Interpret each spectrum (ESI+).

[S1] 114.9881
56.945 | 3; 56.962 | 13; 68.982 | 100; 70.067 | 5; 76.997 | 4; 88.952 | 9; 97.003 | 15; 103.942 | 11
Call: Likely inorganic or metal-containing ion. It comes off at 1288 s.

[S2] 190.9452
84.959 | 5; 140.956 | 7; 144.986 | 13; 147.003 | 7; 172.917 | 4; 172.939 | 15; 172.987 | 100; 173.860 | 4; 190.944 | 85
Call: Likely inorganic or metal-containing ion. It comes off at 1288 s.

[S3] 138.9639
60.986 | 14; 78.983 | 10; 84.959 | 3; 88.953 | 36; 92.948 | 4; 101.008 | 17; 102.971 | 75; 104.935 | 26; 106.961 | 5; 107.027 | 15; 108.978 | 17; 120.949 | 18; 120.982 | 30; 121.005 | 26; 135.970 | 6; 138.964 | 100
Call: Likely inorganic or metal-containing ion. It comes off at 1289 s.

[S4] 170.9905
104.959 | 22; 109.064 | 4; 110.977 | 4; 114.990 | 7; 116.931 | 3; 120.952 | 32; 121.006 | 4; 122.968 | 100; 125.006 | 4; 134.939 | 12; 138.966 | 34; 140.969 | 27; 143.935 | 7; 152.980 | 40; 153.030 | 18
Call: Likely inorganic or metal-containing ion. It comes off at 1290 s.

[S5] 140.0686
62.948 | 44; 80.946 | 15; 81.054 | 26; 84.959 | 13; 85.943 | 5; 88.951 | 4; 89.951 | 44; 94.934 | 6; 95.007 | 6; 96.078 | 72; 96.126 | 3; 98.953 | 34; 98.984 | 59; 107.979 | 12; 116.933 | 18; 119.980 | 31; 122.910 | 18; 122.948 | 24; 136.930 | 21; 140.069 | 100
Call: Tentative composition C5H11NNaO2+. This scan alone may not settle the call. Some main peaks are unassigned, so the spectrum may be mixed. It comes off at 1290 s.

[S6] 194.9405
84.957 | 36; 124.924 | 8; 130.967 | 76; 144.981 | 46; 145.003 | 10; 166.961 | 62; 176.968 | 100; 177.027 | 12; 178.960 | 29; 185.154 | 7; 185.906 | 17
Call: Likely inorganic or metal-containing ion. This scan alone may not settle the call. It comes off at 1293 s.

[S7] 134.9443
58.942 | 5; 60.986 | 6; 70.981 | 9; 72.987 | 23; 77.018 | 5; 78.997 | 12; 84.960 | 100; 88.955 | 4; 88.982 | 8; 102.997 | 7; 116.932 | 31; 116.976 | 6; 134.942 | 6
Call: Likely inorganic or metal-containing ion. It comes off at 1294 s.

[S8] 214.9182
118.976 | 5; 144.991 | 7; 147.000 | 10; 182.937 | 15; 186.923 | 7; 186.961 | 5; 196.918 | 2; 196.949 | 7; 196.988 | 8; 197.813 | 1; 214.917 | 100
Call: Likely inorganic or metal-containing ion. This scan alone may not settle the call. It comes off at 1297 s.

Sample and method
Organism or sample type: Mus musculus
MS platform: 6545 Q-TOF LC/MS
Preparation in this study: BALF extracted with chloroform-methanol-water (1:3:1); Agilent 6545 Q-TOF, Poroshell 120 SB-C18 reversed-phase column, positive ESI mode, MS1 threshold 1E4, MS2 1E3.
Health: healthy
Material: bronchoalveolar lavage fluid
Latitude and longitude as deposited: 40.00 N, 83.02 W
Extract: chloroform-methanol-water (1:3:1)
Treatment: no ARDS, untreated
Project: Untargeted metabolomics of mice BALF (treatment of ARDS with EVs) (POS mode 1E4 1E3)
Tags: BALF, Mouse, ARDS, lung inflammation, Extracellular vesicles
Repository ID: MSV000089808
